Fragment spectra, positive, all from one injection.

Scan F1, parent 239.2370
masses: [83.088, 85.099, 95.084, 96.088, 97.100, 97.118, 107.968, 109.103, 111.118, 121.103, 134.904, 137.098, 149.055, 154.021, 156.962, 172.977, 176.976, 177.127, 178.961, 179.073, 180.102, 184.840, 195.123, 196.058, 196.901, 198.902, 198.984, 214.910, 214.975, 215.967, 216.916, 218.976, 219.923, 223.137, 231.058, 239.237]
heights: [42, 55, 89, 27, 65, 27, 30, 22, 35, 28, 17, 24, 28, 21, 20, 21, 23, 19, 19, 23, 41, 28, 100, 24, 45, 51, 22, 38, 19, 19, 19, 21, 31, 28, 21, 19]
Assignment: Tentative composition C16H31O+. Much of the strong signal is not assigned to this ion. Retention 2.3 min.

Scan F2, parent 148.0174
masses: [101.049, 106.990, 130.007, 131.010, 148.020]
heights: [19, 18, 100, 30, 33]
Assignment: Tentative composition C3H6N3O2S+. Retention 3.1 min.
Peak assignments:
130.007 = C3H4N3OS+ (H2O lost)

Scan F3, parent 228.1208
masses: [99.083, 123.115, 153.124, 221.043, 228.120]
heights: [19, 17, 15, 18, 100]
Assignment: Tentative composition C9H19NNaO4+. Another ion of the same compound would help confirm this. Retention 6.1 min.

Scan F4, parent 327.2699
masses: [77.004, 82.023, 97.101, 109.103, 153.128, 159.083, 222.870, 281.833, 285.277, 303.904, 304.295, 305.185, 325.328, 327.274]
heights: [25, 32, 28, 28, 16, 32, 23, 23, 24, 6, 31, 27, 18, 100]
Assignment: Low-mass fragments fit 153.128 C10H17O+, 97.101 C7H13+. Retention 6.1 min.

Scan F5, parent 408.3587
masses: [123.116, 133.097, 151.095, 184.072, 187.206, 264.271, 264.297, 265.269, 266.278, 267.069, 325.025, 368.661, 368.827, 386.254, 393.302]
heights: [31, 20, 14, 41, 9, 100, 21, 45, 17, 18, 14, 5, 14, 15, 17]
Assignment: Low-mass fragments fit 133.097 C5H13N2O2+, 123.116 C9H15+. Retention 7.1 min.

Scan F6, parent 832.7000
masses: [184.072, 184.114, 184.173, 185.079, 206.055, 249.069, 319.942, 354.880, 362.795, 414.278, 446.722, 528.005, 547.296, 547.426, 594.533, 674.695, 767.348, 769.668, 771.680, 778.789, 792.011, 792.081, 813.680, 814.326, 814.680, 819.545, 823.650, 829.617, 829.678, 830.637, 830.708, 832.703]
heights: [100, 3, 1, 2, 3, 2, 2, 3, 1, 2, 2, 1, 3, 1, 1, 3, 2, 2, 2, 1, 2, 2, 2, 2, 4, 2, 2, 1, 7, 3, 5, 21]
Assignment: Tentative composition C47H96N2O7P+. What was isolated is the M+1 isotope of that ion. Retention 8.2 min.

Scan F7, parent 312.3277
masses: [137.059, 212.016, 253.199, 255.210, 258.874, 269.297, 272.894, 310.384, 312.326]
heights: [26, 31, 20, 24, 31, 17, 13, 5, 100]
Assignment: Tentative composition C20H42NO+. A better scan would help confirm this. Retention 8.2 min.

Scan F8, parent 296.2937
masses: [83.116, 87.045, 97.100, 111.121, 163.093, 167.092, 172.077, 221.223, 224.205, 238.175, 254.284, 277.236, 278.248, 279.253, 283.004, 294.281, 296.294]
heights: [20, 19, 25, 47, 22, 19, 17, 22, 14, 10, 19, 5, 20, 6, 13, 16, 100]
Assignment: Tentative composition C19H38NO+. A better scan would help confirm this. Much of the strong signal is not assigned to this ion. Retention 8.8 min.

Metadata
MS platform: maXis
Method: C18 reverse phase, ESI positive, maXis
Run type: blank
Title: Children Saliva
